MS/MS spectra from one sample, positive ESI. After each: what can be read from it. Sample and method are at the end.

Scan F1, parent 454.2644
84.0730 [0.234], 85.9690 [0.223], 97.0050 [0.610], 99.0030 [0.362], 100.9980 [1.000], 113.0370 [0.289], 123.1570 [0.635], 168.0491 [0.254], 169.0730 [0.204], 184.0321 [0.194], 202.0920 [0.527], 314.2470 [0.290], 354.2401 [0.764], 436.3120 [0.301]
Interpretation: Unassigned. Eluted at 9.7 min.

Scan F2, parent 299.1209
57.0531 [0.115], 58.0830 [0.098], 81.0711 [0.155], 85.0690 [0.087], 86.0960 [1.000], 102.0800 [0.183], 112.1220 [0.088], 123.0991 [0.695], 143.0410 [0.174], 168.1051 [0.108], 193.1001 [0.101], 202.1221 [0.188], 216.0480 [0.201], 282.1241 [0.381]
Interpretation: Composition C17H19N2OS+; not identified further. This scan alone may not settle the call. Eluted at 9.7 min.

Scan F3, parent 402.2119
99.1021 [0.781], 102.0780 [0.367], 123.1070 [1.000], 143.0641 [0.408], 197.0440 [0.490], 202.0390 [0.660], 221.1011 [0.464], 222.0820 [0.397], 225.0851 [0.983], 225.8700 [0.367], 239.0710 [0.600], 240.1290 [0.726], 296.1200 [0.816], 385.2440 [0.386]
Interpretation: Reads as siloxane background ion. This scan alone may not settle the call. Eluted at 9.7 min.

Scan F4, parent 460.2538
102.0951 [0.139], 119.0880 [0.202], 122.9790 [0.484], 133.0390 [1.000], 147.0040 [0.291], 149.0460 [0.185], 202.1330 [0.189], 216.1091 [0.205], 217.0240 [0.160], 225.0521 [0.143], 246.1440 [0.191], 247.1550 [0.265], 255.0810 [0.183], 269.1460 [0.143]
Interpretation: Tentative composition C22H38NO9+. This scan alone may not settle the call. Some main peaks are unassigned, so the spectrum may be mixed. Eluted at 9.7 min.

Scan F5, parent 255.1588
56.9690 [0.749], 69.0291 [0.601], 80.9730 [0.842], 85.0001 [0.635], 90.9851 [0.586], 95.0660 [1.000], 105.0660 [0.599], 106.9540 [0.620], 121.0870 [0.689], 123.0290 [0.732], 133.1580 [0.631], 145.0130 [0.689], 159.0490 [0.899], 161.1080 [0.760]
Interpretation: No annotation. Eluted at 9.7 min.

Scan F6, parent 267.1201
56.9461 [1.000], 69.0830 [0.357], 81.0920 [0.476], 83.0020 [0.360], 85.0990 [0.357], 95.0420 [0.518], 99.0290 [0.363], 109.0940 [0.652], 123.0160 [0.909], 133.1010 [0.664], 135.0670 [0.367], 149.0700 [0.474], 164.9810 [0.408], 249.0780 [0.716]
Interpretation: Unassigned. Eluted at 9.7 min.

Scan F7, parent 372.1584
73.1021 [0.105], 91.0320 [0.093], 101.0231 [0.066], 111.0710 [0.076], 123.1330 [0.098], 129.0580 [0.080], 130.0421 [0.044] "C6H9ClN+", 148.0060 [0.126] "C9H5Cl+•", 158.0970 [0.096], 176.0930 [1.000] "C8H10N5+", 216.1301 [0.078], 285.0630 [0.086], 286.0100 [0.140], 356.0920 [0.077]
Interpretation: Likely Trazodone, O=c1n(CCCN2CCN(c3cccc(Cl)c3)CC2)nc2ccccn12 (C19H22ClN5O, [M+H]+). Class: Diazinanes. This scan alone may not settle the call. Eluted at 9.7 min.
Candidates for C19H22ClN5O [M+H]+, with the chance of each: Trazodone, O=c1n(CCCN2CCN(c3cccc(Cl)c3)CC2)nc2ccccn12 86%; something else 14%

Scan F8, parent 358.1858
54.9411 [0.062], 56.9960 [0.052] "C2HO2+", 81.1111 [0.047], 85.0440 [0.031], 99.1031 [1.000], 102.1111 [0.117], 123.1650 [0.094], 144.0320 [0.045], 218.1221 [0.047], 225.1400 [0.054], 239.1181 [0.036], 258.1300 [0.169], 269.1211 [0.151], 277.1620 [0.036]
Interpretation: Composition C17H28NO7+; not identified further. Class: Carboxylic acids and derivatives. This scan alone may not settle the call. Eluted at 9.7 min.

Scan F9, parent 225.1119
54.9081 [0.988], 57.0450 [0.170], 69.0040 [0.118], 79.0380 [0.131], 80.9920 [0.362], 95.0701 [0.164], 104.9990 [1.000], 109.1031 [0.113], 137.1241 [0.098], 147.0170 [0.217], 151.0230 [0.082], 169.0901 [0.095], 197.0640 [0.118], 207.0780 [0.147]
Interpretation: Composition C12H17O4+; not identified further. This scan alone may not settle the call. Eluted at 9.7 min.

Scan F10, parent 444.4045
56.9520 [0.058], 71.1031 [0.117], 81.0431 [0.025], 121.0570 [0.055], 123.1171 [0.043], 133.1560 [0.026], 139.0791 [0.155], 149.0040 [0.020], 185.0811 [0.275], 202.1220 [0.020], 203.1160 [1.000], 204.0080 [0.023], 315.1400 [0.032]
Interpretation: Tentative composition C26H54NO4+. This scan alone may not settle the call. Eluted at 9.7 min.

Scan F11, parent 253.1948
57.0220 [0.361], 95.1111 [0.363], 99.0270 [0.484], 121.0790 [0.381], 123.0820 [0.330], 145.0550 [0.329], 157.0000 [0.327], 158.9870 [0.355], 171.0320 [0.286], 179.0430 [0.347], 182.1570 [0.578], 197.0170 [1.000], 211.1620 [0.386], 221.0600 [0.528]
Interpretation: Unknown. Eluted at 9.7 min.

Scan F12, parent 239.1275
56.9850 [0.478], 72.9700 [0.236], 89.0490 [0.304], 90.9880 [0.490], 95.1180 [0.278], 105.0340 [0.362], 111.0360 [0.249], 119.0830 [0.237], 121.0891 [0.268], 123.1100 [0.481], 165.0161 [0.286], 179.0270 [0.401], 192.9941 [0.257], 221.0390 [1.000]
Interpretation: Unknown. Eluted at 9.7 min.

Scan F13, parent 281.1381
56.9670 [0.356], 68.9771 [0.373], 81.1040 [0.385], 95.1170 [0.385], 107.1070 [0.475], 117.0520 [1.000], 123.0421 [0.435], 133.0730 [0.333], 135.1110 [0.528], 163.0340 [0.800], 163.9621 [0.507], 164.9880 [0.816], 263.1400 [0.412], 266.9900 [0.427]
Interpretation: Tentative composition C15H21O5+. This scan alone may not settle the call. Eluted at 9.7 min.

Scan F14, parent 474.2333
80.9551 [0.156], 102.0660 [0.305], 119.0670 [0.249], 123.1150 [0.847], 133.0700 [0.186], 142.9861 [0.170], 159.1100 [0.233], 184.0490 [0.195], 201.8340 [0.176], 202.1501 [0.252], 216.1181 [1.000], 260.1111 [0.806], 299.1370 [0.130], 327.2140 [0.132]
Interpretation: No confident match or formula. Eluted at 9.7 min.

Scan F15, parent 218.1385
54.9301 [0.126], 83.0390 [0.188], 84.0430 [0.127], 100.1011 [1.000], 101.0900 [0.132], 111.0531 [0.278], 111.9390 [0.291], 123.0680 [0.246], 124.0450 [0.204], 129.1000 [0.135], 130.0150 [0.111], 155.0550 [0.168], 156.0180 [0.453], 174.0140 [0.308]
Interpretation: Tentative composition C10H20NO4+. Some main peaks are unassigned, so the spectrum may be mixed. Eluted at 9.7 min.

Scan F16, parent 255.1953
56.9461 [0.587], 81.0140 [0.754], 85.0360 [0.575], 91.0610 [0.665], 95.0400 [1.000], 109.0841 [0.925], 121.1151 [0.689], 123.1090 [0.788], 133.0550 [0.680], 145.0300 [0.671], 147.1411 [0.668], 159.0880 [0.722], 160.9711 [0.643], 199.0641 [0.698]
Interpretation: Not annotated. Eluted at 9.7 min.

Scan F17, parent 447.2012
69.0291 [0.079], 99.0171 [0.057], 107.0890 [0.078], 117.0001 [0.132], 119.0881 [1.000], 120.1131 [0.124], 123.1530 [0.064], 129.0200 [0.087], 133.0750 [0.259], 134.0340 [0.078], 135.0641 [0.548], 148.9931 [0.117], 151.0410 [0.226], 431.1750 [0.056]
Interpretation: Composition C24H31O8+; not identified further. This scan alone may not settle the call. Some main peaks are unassigned, so the spectrum may be mixed. Eluted at 9.7 min.

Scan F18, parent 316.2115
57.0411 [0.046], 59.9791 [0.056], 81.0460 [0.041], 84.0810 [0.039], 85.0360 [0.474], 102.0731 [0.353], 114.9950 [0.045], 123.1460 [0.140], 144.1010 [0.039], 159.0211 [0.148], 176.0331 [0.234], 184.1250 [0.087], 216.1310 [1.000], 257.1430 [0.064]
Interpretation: Composition C16H30NO5+; not identified further. This scan alone may not settle the call. Some main peaks are unassigned, so the spectrum may be mixed. Eluted at 9.8 min.

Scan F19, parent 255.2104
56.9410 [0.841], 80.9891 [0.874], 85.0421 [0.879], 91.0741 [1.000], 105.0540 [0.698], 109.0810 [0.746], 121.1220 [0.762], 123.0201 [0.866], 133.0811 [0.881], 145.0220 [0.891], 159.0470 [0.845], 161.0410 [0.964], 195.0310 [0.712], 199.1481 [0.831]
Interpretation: Neutral losses: C4H8 to 199.1481. Eluted at 9.8 min.

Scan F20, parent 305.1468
81.0010 [0.049], 82.9971 [0.035], 84.0830 [0.038], 85.0281 [0.041] "C4H5O2+", 95.0460 [0.046] "C4H8NaO+", 102.1070 [0.039], 111.1380 [0.058], 119.0370 [0.035], 123.1590 [0.113], 145.0911 [0.045], 164.0101 [1.000], 202.1290 [0.054], 259.1971 [0.058], 287.1300 [0.072]
Interpretation: Composition C14H22N2NaO4+; not identified further. This scan alone may not settle the call. Eluted at 9.8 min.

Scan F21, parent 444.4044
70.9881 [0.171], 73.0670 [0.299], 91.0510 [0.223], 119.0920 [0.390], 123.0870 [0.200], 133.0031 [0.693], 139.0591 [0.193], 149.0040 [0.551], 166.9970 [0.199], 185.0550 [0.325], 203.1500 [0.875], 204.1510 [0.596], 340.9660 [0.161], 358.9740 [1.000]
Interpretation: Tentative composition C26H54NO4+. Some main peaks are unassigned, so the spectrum may be mixed. Eluted at 9.8 min.

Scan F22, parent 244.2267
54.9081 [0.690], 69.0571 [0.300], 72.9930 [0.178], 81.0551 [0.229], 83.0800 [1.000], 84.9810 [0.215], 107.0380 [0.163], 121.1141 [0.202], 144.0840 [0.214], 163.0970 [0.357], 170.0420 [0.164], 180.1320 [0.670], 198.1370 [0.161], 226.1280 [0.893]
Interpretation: Tentative composition C14H30NO2+. This scan alone may not settle the call. Some main peaks are unassigned, so the spectrum may be mixed. Eluted at 9.8 min.

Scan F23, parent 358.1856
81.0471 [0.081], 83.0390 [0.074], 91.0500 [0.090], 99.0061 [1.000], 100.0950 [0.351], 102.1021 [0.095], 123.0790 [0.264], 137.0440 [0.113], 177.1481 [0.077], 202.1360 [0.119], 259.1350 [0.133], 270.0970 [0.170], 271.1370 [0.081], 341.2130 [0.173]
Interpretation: Composition C17H28NO7+; not identified further. This scan alone may not settle the call. Some main peaks are unassigned, so the spectrum may be mixed. Eluted at 9.8 min.

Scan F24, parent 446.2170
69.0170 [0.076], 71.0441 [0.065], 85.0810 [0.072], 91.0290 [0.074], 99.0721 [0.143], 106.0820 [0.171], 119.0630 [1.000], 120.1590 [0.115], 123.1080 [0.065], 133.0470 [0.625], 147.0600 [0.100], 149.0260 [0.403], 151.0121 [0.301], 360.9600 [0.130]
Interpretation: Tentative composition C24H32NO7+. This scan alone may not settle the call. Some main peaks are unassigned, so the spectrum may be mixed. Eluted at 9.8 min.

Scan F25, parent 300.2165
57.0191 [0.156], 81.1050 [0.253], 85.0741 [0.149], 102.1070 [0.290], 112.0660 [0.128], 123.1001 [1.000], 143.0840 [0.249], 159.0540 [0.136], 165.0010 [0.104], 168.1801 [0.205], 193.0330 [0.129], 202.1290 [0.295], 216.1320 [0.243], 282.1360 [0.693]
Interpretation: Tentative composition C16H30NO4+. This scan alone may not settle the call. Some main peaks are unassigned, so the spectrum may be mixed. Eluted at 9.8 min.

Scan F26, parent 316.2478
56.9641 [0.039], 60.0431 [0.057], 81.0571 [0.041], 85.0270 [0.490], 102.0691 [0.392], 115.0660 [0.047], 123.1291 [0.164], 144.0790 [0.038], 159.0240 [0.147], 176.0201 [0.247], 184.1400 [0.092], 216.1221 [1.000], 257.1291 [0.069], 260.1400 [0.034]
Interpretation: Tentative composition C17H34NO4+. Eluted at 9.8 min.

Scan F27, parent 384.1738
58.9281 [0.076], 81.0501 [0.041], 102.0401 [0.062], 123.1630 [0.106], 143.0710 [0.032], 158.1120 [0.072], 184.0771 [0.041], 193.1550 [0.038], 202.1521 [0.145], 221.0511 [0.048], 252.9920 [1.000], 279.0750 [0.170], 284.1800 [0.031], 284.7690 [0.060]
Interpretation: Composition C21H26N3O2S+; not identified further. This scan alone may not settle the call. Some main peaks are unassigned, so the spectrum may be mixed. Eluted at 9.8 min.

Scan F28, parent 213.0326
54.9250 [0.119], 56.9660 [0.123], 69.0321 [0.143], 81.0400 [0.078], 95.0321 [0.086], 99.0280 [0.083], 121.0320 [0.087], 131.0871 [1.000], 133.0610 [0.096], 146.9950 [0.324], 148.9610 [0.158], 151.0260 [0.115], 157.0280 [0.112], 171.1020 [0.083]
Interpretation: Composition C8H9N2O3S+; not identified further. This scan alone may not settle the call. Eluted at 9.8 min.

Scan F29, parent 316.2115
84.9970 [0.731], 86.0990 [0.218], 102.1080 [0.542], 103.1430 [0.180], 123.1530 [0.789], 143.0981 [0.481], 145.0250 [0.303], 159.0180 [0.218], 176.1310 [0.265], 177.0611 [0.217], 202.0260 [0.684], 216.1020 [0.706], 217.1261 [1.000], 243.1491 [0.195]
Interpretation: Composition C16H30NO5+; not identified further. This scan alone may not settle the call. Some main peaks are unassigned, so the spectrum may be mixed. Eluted at 9.8 min.

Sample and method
Sample origin: Homo sapiens
MS platform: Orbitrap Eclipse
Study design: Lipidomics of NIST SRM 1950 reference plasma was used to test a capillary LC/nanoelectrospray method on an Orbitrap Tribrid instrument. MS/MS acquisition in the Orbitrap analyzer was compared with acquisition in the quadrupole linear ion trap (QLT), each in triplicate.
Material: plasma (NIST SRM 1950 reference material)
Method: MS/MS in quadrupole linear ion trap
Data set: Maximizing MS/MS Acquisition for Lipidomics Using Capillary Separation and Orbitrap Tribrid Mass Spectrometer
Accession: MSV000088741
